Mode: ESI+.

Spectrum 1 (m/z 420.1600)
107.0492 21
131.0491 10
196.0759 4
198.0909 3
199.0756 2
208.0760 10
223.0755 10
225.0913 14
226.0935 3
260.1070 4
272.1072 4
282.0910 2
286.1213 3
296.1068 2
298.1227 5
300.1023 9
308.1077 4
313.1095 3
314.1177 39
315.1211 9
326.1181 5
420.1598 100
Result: Reads as metal adduct ion. Retention 354 s.

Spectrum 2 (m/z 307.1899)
91.0535 5 C7H7+
107.0493 33 C7H7O+
107.0844 5
117.0710 7
119.0498 18 C8H7O+
129.0684 6
131.0510 11
131.0817 7
133.0639 6 C9H9O+
135.0744 7
137.0602 22 C8H9O2+
138.0627 10
145.0655 5 C10H9O+
147.0437 100 C9H7O2+
159.0768 11
160.0894 6
163.0730 5
164.0763 6
177.0889 6
225.0914 18
282.1471 5
289.1827 7
Result: Best ion formula, uncertain: C18H27O4+. Retention 355 s.
Candidates for C18H26O4 [M+H]+, with the chance of each: 0.10 methyl 3-[4-(8-hydroxyoctoxy)phenyl]prop-2-enoate, COC(=O)C=Cc1ccc(OCCCCCCCCO)cc1; 0.90 other

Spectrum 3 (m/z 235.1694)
107.0863 7 C8H11+
109.0642 5 C7H9O+
109.1013 20 C8H13+
125.0953 22 C8H13O+
137.0958 100 C9H13O+ loss of C6H10O
138.0988 6
151.1117 27 C10H15O+ loss of C5H8O
Result: C15H23O2+; most likely C15H22O2 as [M+H]+. No structure assigned. Retention 356 s.
Candidates for C15H22O2 [M+H]+, with the chance of each: 0.29 CC(C)=CC(=O)CC(C)C1CCC(C)=CC1=O; 0.71 other

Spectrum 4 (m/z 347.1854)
119.0866 14
131.0855 9 C10H11+
142.0765 10
143.0844 7
145.1013 9 C11H13+
155.0869 16
157.1010 21 C12H13+
158.1090 10 C12H14+•
159.1170 17 C12H15+
168.0945 25
171.1165 10 C13H15+
173.0947 10
173.1319 34 C13H17+
183.1175 100 C14H15+
184.1206 9
186.1008 5
196.0867 18
201.1297 34
211.1125 33 C15H15O+
229.1225 46 C15H17O2+
230.1236 6
247.1382 5
Result: C20H27O5+; most likely C20H26O5 as [M+H]+. No structure assigned. Likely class: Prenol lipids. Retention 356 s.

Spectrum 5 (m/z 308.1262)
91.0539 5 C7H7+
107.0473 5 C5H8NaO+
109.0262 6 C4H6NaO2+
119.0492 25 C8H7O+
121.0650 7 C8H9O+
131.0484 9 C9H7O+
137.0597 5 C8H9O2+
139.0541 5 C11H7+
147.0438 100 C9H7O2+
148.0487 12
151.0735 4 C7H12NaO2+
167.0490 33 C12H7O+
195.0436 68 C13H7O2+
196.0451 5
213.0547 10 C13H9O3+ loss of C4H10NNa
225.0551 14 C14H9O3+ loss of C3H10NNa
225.0891 14 C13H14NaO2+ loss of C4H5NO
308.1262 18 C17H19NNaO3+ precursor
Result: Best ion formula, uncertain: C17H19NNaO3+. This scan alone may not settle the call. Retention 364 s.
Candidates for C17H19NO3 [M+Na]+, with the chance of each: 0.06 4-methyl-2-(naphthalene-2-carbonylamino)pentanoic acid, CC(C)CC(NC(=O)c1ccc2ccccc2c1)C(=O)O; 0.04 4-methyl-2-(naphthalene-1-carbonylamino)pentanoic acid, CC(C)CC(NC(=O)c1cccc2ccccc12)C(=O)O; 0.90 other

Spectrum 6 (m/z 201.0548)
115.0543 100 C9H7+ loss of C3H2O3
116.0582 5
143.0500 28 C10H7O+ loss of C2H2O2
144.0540 4
171.0432 12 C11H7O2+ loss of CH2O
201.0551 17 C12H9O3+ precursor
Result: Best ion formula, uncertain: C12H9O3+. This spectrum alone may not be enough to confirm it. Retention 364 s.
Candidates for C12H10O4 [M+H-H2O]+, with the chance of each: 0.30 Piperic Acid, O=C(O)C=CC=Cc1ccc2c(c1)OCO2; 0.70 other

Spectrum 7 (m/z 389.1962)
143.0848 4 C11H11+
155.0859 9 C12H11+
157.1005 10 C12H13+
168.0931 18 C13H12+•
169.0984 4
170.1087 6
173.0959 8 C12H13O+
173.1323 7 C13H17+
183.1168 100 C14H15+
184.1204 15
185.1319 5 C14H17+
193.0859 17 C11H13O3+
196.0883 10 C14H12O+•
201.1275 8 C14H17O+
211.1116 30 C15H15O+
212.1146 5
229.1223 23 C15H17O2+
Result: C22H29O6+; most likely C22H28O6 as [M+H]+. No structure assigned. Retention 370 s.

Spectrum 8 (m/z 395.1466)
119.0837 10
193.0835 8 C9H14NaO3+
201.0512 16 C10H10NaO3+
216.0757 100 C11H13NaO3+•
217.0795 12
234.0896 4
395.1452 7 C21H24NaO6+ precursor
Result: [M+Na]+ of C21H24O6; a weak lead is C=CCc1cc(OC)c(OC(C)C(O)c2ccc3c(c2)OCO3)c(OC)c1 or something close to it. Retention 377 s.
Candidates for C21H24O6 [M+Na]+, with the chance of each: 0.35 C=CCc1cc(OC)c(OC(C)C(O)c2ccc3c(c2)OCO3)c(OC)c1; 0.65 other

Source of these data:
Source given for the study: food metagenome
MS platform: maXis
Sample: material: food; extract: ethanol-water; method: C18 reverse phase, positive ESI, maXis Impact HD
Study: GFOP - Food - Plate1-26;28
